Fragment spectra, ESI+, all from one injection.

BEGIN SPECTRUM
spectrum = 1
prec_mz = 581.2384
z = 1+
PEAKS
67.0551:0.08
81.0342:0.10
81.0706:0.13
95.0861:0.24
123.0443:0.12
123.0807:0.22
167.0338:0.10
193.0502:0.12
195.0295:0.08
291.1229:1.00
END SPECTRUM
Possibly a dimer of the ion at 291.1229. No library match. No confident formula. By mass alone: 123.0807 C8H11O+, 123.0443 C7H7O2+, 95.0861 C7H11+. Elutes at 3.0 min.

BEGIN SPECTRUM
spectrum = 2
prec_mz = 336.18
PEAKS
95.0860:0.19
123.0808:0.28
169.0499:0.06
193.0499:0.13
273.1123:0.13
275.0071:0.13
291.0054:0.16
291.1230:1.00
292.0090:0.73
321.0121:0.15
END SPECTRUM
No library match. No confident formula. By mass alone: 169.0499 C8H9O4+, 123.0808 C8H11O+, 95.0860 C7H11+. Elutes at 3.0 min.

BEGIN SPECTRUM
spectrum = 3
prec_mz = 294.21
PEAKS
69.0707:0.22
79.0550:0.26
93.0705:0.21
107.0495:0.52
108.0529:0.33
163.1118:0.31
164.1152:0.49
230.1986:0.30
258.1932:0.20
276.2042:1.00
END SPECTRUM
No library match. No confident formula. By mass alone: 93.0705 C7H9+. Elutes at 3.8 min.

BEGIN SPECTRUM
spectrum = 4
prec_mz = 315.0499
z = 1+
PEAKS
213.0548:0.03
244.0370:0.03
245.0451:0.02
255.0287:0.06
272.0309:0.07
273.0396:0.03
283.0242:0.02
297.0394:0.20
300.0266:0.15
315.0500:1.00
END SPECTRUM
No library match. No confident formula. Elutes at 3.0 min.

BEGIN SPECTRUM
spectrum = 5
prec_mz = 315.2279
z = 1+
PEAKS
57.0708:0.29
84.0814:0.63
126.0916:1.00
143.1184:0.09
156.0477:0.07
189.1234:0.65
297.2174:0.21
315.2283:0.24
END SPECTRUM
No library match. No confident formula. By mass alone: 143.1184 C7H15N2O+, 126.0916 C7H12NO+. Elutes at 2.8 min.

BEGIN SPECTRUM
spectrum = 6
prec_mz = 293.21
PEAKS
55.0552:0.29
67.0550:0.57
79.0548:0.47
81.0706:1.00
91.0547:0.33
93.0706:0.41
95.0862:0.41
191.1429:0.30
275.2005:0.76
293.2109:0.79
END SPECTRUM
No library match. No confident formula. By mass alone: 95.0862 C7H11+, 91.0547 C7H7+, 79.0548 C6H7+. Often a marker: 91.0547 (benzyl or tropylium); isomers are possible. Elutes at 3.2 min.

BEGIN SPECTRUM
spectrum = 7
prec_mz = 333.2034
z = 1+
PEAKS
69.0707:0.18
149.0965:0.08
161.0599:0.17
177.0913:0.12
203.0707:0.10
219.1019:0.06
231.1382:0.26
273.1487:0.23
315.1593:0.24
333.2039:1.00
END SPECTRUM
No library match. No confident formula. By mass alone: 149.0965 C10H13O+. Elutes at 3.9 min.

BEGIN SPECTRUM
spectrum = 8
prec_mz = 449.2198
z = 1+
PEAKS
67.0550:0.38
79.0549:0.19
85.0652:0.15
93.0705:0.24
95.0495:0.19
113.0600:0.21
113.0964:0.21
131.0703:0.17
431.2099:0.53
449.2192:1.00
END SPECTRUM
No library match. No confident formula. By mass alone: 131.0703 C6H11O3+, 113.0964 C7H13O+, 113.0600 C6H9O2+, 95.0495 C6H7O+, 93.0705 C7H9+, 85.0652 C5H9O+. Elutes at 3.2 min.

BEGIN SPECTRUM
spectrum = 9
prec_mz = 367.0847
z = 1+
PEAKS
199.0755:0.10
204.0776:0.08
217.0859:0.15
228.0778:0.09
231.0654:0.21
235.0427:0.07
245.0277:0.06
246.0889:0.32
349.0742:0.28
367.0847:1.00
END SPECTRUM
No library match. No confident formula. Elutes at 3.1 min.

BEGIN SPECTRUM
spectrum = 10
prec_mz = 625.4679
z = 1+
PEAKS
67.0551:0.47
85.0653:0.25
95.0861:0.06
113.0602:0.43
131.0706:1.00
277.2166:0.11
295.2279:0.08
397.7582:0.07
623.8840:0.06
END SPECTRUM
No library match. No confident formula. By mass alone: 131.0706 C6H11O3+, 113.0602 C6H9O2+, 95.0861 C7H11+, 85.0653 C5H9O+. Elutes at 3.9 min.

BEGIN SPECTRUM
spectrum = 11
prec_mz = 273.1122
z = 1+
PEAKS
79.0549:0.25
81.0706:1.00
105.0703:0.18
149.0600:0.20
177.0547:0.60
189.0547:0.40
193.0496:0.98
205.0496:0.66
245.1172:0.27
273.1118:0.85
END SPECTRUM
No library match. No confident formula. By mass alone: 105.0703 C8H9+. Elutes at 3.0 min.

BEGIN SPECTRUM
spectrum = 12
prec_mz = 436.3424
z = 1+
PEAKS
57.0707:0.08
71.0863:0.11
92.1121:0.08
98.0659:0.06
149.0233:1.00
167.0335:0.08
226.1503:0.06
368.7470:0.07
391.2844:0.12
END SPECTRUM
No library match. No confident formula. By mass alone: 149.0233 C8H5O3+. Often a marker: 149.0233 (phthalate); isomers are possible. Elutes at 6.4 min.

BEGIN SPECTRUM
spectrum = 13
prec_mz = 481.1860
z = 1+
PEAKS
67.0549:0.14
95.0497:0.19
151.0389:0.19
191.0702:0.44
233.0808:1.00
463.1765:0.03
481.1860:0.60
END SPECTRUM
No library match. No confident formula. By mass alone: 151.0389 C8H7O3+, 95.0497 C6H7O+. Elutes at 3.5 min.

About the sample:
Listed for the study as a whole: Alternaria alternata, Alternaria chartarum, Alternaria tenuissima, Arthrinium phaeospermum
MS platform: Q Exactive Plus
Preparation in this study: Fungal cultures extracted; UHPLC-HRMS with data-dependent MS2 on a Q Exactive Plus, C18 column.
Method: UHPLC-HRMS ddMS2 C18 Q Exactive Plus
Title: environmental fungi dataset 01
